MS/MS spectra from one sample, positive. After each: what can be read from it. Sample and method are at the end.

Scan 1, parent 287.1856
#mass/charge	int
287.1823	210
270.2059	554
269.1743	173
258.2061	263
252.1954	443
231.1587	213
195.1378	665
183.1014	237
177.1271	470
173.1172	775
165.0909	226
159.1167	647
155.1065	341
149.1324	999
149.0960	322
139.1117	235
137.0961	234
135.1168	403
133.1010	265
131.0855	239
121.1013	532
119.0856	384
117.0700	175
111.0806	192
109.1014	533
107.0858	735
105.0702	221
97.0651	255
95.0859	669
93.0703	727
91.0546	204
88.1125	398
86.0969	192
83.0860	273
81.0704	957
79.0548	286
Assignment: Low-mass fragments fit 149.1324 C11H17+, 135.1168 C10H15+, 111.0806 C7H11O+, 109.1014 C8H13+, 107.0858 C8H11+, 97.0651 C6H9O+, 95.0859 C7H11+, 93.0703 C7H9+, 88.1125 C5H14N+, 86.0969 C5H12N+, 83.0860 C6H11+, 81.0704 C6H9+, 79.0548 C6H7+. It comes off at 3.7 min.

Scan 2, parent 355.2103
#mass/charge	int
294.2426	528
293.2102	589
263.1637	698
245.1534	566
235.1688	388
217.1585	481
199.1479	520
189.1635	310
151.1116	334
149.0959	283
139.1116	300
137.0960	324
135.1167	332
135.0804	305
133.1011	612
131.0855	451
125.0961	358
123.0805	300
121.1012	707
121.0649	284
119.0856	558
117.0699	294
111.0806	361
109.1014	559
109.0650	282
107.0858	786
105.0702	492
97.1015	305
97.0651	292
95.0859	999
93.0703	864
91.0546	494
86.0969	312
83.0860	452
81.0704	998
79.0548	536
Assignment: Low-mass fragments fit 135.1167 C10H15+, 133.1011 C10H13+, 131.0855 C10H11+, 125.0961 C8H13O+, 123.0805 C8H11O+, 121.0649 C8H9O+, 119.0856 C9H11+, 117.0699 C9H9+, 111.0806 C7H11O+, 109.1014 C8H13+, 109.0650 C7H9O+, 107.0858 C8H11+, 105.0702 C8H9+, 97.1015 C7H13+, 97.0651 C6H9O+, 95.0859 C7H11+, 93.0703 C7H9+, 91.0546 C7H7+, 86.0969 C5H12N+, 83.0860 C6H11+, 81.0704 C6H9+, 79.0548 C6H7+. It comes off at 3.7 min.

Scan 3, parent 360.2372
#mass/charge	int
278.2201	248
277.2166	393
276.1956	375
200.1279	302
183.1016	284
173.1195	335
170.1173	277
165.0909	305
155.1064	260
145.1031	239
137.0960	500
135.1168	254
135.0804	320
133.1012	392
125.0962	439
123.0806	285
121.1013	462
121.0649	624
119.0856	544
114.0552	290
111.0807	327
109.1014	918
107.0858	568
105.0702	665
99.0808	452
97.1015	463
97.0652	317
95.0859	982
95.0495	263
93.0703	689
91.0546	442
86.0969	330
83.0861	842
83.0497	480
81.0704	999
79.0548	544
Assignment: Ion formula probably C18H34NO6+. (p = 0.83). It comes off at 3.7 min.
Assigned peaks: m/z 79.0548 C6H7+; m/z 81.0704 C6H9+; m/z 83.0497 C5H7O+; m/z 83.0861 C6H11+; m/z 86.0969 C5H12N+; m/z 91.0546 C7H7+; m/z 93.0703 C7H9+; m/z 95.0495 C6H7O+; m/z 95.0859 C7H11+; m/z 97.0652 C6H9O+; m/z 97.1015 C7H13+; m/z 99.0808 C6H11O+; m/z 105.0702 C8H9+; m/z 107.0858 C8H11+; m/z 109.1014 C8H13+; m/z 111.0807 C7H11O+; m/z 114.0552 C5H8NO2+; m/z 119.0856 C9H11+; m/z 121.0649 C8H9O+; m/z 123.0806 C8H11O+; m/z 125.0962 C8H13O+; m/z 133.1012 C10H13+; m/z 135.0804 C9H11O+; m/z 135.1168 C10H15+; m/z 137.0960 C9H13O+; m/z 155.1064 C9H15O2+; m/z 165.0909 C10H13O2+; m/z 170.1173 C9H16NO2+; m/z 173.1195 C12H15N+•; m/z 183.1016 C10H15O3+; m/z 200.1279 C10H18NO3+; m/z 276.1956 C17H26NO2+ (CH8O4 lost)

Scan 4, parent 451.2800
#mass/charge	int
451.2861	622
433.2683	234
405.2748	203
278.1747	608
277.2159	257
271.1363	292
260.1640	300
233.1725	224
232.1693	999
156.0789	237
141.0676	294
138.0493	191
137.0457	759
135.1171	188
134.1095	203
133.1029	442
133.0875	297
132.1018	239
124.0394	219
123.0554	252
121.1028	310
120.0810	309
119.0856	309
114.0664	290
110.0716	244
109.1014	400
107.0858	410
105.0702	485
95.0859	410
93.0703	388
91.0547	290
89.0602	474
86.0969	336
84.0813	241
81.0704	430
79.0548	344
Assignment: Neutral losses: CH2O2 to 405.2748. Low-mass fragments fit 135.1171 C10H15+, 124.0394 C6H6NO2+, 123.0554 C6H7N2O+, 120.0810 C8H10N+, 119.0856 C9H11+, 114.0664 C4H8N3O+, 110.0716 C5H8N3+, 109.1014 C8H13+, 107.0858 C8H11+, 105.0702 C8H9+, 95.0859 C7H11+, 93.0703 C7H9+, 91.0547 C7H7+, 89.0602 C4H9O2+, 86.0969 C5H12N+, 84.0813 C5H10N+, 81.0704 C6H9+, 79.0548 C6H7+. It comes off at 3.7 min.

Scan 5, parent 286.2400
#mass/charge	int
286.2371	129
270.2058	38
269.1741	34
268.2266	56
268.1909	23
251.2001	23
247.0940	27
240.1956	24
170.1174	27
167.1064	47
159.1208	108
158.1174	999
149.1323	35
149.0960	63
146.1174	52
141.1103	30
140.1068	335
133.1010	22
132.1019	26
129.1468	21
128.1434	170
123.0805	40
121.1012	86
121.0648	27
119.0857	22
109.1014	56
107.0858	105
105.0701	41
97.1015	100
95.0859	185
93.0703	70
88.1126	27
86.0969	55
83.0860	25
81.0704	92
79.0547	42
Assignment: Ion formula probably C16H32NO3+. (p = 0.72). It comes off at 3.7 min.
Assigned peaks: m/z 79.0547 C6H7+; m/z 81.0704 C6H9+; m/z 86.0969 C5H12N+; m/z 93.0703 C7H9+; m/z 95.0859 C7H11+; m/z 97.1015 C7H13+; m/z 105.0701 C8H9+; m/z 107.0858 C8H11+; m/z 109.1014 C8H13+; m/z 128.1434 C8H18N+; m/z 140.1068 C8H14NO+; m/z 146.1174 C7H16NO2+; m/z 149.0960 C10H13O+; m/z 158.1174 C8H16NO2+; m/z 268.2266 C16H30NO2+ (H2O lost); m/z 286.2371 precursor

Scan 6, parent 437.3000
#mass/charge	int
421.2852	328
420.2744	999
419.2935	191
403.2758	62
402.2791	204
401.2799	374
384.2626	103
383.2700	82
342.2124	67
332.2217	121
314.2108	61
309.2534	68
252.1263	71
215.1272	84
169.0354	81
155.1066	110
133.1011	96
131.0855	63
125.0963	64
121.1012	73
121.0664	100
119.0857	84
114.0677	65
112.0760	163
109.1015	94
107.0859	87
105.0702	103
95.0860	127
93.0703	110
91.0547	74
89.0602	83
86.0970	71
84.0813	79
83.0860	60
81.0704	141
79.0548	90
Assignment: Neutral losses: NH3 to 420.2744, 2 H2O to 401.2799. Low-mass fragments fit 133.1011 C10H13+, 131.0855 C10H11+, 125.0963 C8H13O+, 119.0857 C9H11+, 112.0760 C6H10NO+, 109.1015 C8H13+, 107.0859 C8H11+, 105.0702 C8H9+, 95.0860 C7H11+, 93.0703 C7H9+, 91.0547 C7H7+, 89.0602 C4H9O2+, 86.0970 C5H12N+, 84.0813 C5H10N+, 83.0860 C6H11+, 81.0704 C6H9+, 79.0548 C6H7+. It comes off at 3.7 min.

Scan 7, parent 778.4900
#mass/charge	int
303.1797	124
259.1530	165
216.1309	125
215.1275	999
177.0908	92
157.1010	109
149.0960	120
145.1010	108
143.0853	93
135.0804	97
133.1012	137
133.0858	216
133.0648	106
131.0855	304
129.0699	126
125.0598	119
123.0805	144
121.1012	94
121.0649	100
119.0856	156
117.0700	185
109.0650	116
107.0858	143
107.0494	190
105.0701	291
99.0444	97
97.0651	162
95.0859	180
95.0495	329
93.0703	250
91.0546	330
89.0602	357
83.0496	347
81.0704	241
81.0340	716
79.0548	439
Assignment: Low-mass fragments fit 157.1010 C12H13+, 145.1010 C11H13+, 143.0853 C11H11+, 133.1012 C10H13+, 131.0855 C10H11+, 129.0699 C10H9+, 125.0598 C7H9O2+, 123.0805 C8H11O+, 121.0649 C8H9O+, 119.0856 C9H11+, 117.0700 C9H9+, 109.0650 C7H9O+, 107.0858 C8H11+, 107.0494 C7H7O+, 105.0701 C8H9+, 99.0444 C5H7O2+, 97.0651 C6H9O+, 95.0859 C7H11+, 95.0495 C6H7O+, 93.0703 C7H9+, 91.0546 C7H7+, 89.0602 C4H9O2+, 83.0496 C5H7O+, 81.0704 C6H9+, 81.0340 C5H5O+, 79.0548 C6H7+. It comes off at 3.7 min.

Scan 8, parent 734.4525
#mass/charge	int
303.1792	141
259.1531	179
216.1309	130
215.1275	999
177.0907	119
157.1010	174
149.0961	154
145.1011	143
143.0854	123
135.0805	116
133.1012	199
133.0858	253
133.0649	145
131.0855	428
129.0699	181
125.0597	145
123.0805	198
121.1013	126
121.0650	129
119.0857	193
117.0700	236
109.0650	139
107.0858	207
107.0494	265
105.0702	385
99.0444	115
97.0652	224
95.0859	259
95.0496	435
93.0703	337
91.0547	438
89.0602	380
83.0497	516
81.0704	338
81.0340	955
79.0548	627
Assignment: Candidate ion formulas, none certain: C33H68NO16+, score 0.42. Low-mass fragments fit 157.1010 C12H13+, 145.1011 C11H13+, 143.0854 C11H11+, 135.0805 C9H11O+, 133.1012 C10H13+, 131.0855 C10H11+, 129.0699 C10H9+, 125.0597 C7H9O2+, 123.0805 C8H11O+, 121.0650 C8H9O+, 119.0857 C9H11+, 117.0700 C9H9+, 109.0650 C7H9O+, 107.0858 C8H11+, 107.0494 C7H7O+, 105.0702 C8H9+, 99.0444 C5H7O2+, 97.0652 C6H9O+, 95.0859 C7H11+, 95.0496 C6H7O+, 93.0703 C7H9+, 91.0547 C7H7+, 89.0602 C4H9O2+, 83.0497 C5H7O+, 81.0704 C6H9+, 81.0340 C5H5O+, 79.0548 C6H7+. It comes off at 3.7 min.

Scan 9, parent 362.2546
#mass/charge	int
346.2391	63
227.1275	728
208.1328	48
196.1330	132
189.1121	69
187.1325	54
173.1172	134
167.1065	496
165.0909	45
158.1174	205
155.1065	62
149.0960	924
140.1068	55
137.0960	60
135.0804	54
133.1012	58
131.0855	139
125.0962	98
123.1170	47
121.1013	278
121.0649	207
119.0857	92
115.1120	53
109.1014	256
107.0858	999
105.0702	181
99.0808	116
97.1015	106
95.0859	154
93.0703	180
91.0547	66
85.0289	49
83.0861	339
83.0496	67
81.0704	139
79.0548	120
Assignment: Ion formula probably C18H36NO6+. The call may need more than this one scan. (p = 0.55). It comes off at 3.7 min.
Assigned peaks: m/z 79.0548 C6H7+; m/z 81.0704 C6H9+; m/z 83.0496 C5H7O+; m/z 83.0861 C6H11+; m/z 85.0289 C4H5O2+; m/z 91.0547 C7H7+; m/z 93.0703 C7H9+; m/z 95.0859 C7H11+; m/z 97.1015 C7H13+; m/z 99.0808 C6H11O+; m/z 105.0702 C8H9+; m/z 107.0858 C8H11+; m/z 109.1014 C8H13+; m/z 115.1120 C7H15O+; m/z 119.0857 C9H11+; m/z 121.0649 C8H9O+; m/z 123.1170 C9H15+; m/z 125.0962 C8H13O+; m/z 131.0855 C10H11+; m/z 133.1012 C10H13+; m/z 135.0804 C9H11O+; m/z 137.0960 C9H13O+; m/z 149.0960 C10H13O+; m/z 155.1065 C9H15O2+; m/z 158.1174 C8H16NO2+; m/z 165.0909 C10H13O2+; m/z 167.1065 C10H15O2+; m/z 173.1172 C9H17O3+; m/z 187.1325 C10H19O3+; m/z 189.1121 C9H17O4+; m/z 196.1330 C11H18NO2+

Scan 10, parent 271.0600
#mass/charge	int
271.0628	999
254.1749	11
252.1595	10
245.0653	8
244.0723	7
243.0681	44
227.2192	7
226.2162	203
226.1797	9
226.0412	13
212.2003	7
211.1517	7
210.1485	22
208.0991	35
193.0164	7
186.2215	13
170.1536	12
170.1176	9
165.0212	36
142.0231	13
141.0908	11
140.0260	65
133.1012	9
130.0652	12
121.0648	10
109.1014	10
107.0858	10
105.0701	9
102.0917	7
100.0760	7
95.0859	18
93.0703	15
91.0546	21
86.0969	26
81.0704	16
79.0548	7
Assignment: Low-mass fragments fit 93.0703 C7H9+, 91.0546 C7H7+, 86.0969 C5H12N+, 81.0704 C6H9+. It comes off at 3.8 min.

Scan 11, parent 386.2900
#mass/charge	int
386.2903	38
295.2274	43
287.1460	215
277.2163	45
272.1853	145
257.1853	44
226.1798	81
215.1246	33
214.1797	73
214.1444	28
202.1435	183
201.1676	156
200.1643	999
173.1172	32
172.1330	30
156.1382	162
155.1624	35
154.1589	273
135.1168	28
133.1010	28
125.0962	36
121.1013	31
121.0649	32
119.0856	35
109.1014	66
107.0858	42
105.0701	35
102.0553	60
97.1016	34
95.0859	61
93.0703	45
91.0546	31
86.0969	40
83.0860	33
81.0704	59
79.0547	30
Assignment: Ion formula probably C21H40NO5+. (p = 0.86). It comes off at 3.7 min.
Assigned peaks: m/z 81.0704 C6H9+; m/z 93.0703 C7H9+; m/z 95.0859 C7H11+; m/z 102.0553 C4H8NO2+; m/z 107.0858 C8H11+; m/z 109.1014 C8H13+; m/z 154.1589 C10H20N+; m/z 156.1382 C9H18NO+; m/z 200.1643 C11H22NO2+; m/z 202.1435 C10H20NO3+; m/z 214.1797 C12H24NO2+; m/z 226.1798 C13H24NO2+; m/z 272.1853 C14H26NO4+; m/z 277.2163 C18H29O2+; m/z 295.2274 C18H31O3+ (C3H9NO2 lost); m/z 386.2903 precursor

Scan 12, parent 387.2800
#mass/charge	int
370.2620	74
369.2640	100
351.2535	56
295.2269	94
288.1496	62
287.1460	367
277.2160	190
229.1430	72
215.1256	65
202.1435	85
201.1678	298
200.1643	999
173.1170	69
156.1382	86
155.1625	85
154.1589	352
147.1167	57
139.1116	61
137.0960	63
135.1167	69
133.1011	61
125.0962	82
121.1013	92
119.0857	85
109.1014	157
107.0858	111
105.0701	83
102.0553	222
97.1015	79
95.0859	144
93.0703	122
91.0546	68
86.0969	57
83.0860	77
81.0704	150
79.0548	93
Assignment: Low-mass fragments fit 154.1589 C10H20N+, 147.1167 C11H15+, 135.1167 C10H15+, 133.1011 C10H13+, 125.0962 C8H13O+, 119.0857 C9H11+, 109.1014 C8H13+, 107.0858 C8H11+, 105.0701 C8H9+, 102.0553 C4H8NO2+, 97.1015 C7H13+, 95.0859 C7H11+, 93.0703 C7H9+, 91.0546 C7H7+, 86.0969 C5H12N+, 83.0860 C6H11+, 81.0704 C6H9+, 79.0548 C6H7+. It comes off at 3.7 min.

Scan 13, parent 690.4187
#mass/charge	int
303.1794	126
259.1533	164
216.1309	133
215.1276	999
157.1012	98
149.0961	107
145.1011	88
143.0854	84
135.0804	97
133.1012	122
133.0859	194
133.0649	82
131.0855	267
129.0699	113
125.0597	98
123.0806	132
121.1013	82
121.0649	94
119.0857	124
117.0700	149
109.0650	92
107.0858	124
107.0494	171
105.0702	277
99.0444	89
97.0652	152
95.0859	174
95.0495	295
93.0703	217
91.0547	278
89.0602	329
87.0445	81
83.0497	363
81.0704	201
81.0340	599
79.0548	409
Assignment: Candidate ion formulas, none certain: C38H60NO10+, score 0.17. Low-mass fragments fit 157.1012 C12H13+, 145.1011 C11H13+, 143.0854 C11H11+, 133.1012 C10H13+, 131.0855 C10H11+, 129.0699 C10H9+, 125.0597 C7H9O2+, 123.0806 C8H11O+, 121.0649 C8H9O+, 119.0857 C9H11+, 117.0700 C9H9+, 109.0650 C7H9O+, 107.0858 C8H11+, 107.0494 C7H7O+, 105.0702 C8H9+, 99.0444 C5H7O2+, 97.0652 C6H9O+, 95.0859 C7H11+, 95.0495 C6H7O+, 93.0703 C7H9+, 91.0547 C7H7+, 89.0602 C4H9O2+, 87.0445 C4H7O2+, 83.0497 C5H7O+, 81.0704 C6H9+, 81.0340 C5H5O+, 79.0548 C6H7+. It comes off at 3.6 min.

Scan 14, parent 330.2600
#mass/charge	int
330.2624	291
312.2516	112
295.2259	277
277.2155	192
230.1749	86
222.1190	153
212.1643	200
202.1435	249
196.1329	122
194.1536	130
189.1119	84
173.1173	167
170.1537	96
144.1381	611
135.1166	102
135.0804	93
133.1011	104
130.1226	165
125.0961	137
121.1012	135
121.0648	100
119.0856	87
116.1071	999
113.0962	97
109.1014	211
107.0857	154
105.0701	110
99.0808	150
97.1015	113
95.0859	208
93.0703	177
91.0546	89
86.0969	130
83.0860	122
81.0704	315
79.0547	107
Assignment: Low-mass fragments fit 125.0961 C8H13O+, 121.0648 C8H9O+, 119.0856 C9H11+, 116.1071 C6H14NO+, 113.0962 C7H13O+, 109.1014 C8H13+, 107.0857 C8H11+, 105.0701 C8H9+, 99.0808 C6H11O+, 97.1015 C7H13+, 95.0859 C7H11+, 93.0703 C7H9+, 91.0546 C7H7+, 86.0969 C5H12N+, 83.0860 C6H11+, 81.0704 C6H9+, 79.0547 C6H7+. It comes off at 3.7 min.

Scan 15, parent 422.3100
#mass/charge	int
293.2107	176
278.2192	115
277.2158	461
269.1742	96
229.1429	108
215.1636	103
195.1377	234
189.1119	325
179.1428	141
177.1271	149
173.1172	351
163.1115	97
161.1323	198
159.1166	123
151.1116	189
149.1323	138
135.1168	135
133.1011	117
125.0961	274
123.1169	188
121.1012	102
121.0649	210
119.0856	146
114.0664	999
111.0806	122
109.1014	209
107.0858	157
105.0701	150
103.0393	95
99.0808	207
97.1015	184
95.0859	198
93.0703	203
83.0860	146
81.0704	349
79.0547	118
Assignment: Ion formula probably C21H44NO7+. A better scan would help confirm this. (p = 0.88). It comes off at 3.8 min.
Assigned peaks: m/z 79.0547 C6H7+; m/z 81.0704 C6H9+; m/z 83.0860 C6H11+; m/z 93.0703 C7H9+; m/z 95.0859 C7H11+; m/z 97.1015 C7H13+; m/z 99.0808 C6H11O+; m/z 103.0393 C4H7O3+; m/z 105.0701 C8H9+; m/z 107.0858 C8H11+; m/z 109.1014 C8H13+; m/z 111.0806 C7H11O+; m/z 119.0856 C9H11+; m/z 121.0649 C8H9O+; m/z 123.1169 C9H15+; m/z 125.0961 C8H13O+; m/z 133.1011 C10H13+; m/z 135.1168 C10H15+; m/z 149.1323 C11H17+; m/z 151.1116 C10H15O+; m/z 159.1166 C12H15+; m/z 161.1323 C12H17+; m/z 163.1115 C11H15O+; m/z 173.1172 C9H17O3+; m/z 177.1271 C12H17O+; m/z 179.1428 C12H19O+; m/z 189.1119 C9H17O4+; m/z 195.1377 C12H19O2+; m/z 215.1636 C12H23O3+; m/z 229.1429 C12H21O4+; m/z 277.2158 C18H29O2+; m/z 293.2107 C18H29O3+

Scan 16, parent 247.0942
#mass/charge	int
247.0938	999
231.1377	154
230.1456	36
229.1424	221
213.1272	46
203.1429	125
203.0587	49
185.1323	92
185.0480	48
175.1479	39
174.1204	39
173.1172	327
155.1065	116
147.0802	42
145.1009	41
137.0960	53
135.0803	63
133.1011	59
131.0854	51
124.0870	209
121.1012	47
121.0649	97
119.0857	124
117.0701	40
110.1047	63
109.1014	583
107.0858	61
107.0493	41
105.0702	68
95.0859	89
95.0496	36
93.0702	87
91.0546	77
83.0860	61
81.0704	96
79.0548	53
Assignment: C12H16NaO4+; most likely C12H16O4 as [M+Na]+. No structure assigned. Another ion of the same compound would help confirm this. (p = 0.82). It comes off at 3.7 min.
Assigned peaks: m/z 79.0548 C6H7+; m/z 81.0704 C6H9+; m/z 83.0860 C6H11+; m/z 91.0546 C7H7+; m/z 93.0702 C7H9+; m/z 95.0496 C6H7O+; m/z 95.0859 C7H11+; m/z 105.0702 C8H9+; m/z 107.0493 C7H7O+; m/z 107.0858 C8H11+; m/z 109.1014 C8H13+; m/z 117.0701 C9H9+; m/z 119.0857 C9H11+; m/z 121.0649 C8H9O+; m/z 131.0854 C10H11+; m/z 133.1011 C10H13+; m/z 135.0803 C9H11O+; m/z 137.0960 C9H13O+; m/z 145.1009 C11H13+; m/z 147.0802 C10H11O+; m/z 155.1065 C9H15O2+ (C3HNaO2 lost); m/z 247.0938 precursor

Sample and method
Organism or sample type: Homo sapiens
MS platform: Q Exactive
Preparation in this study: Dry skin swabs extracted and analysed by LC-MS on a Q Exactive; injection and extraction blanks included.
Sample metadata: material: skin swab, left hip (dry swab); clinical group: post rupture; time: 18 days since placement
Study: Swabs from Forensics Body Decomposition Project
Tags: Corpse, Swab, Decomposition
Repository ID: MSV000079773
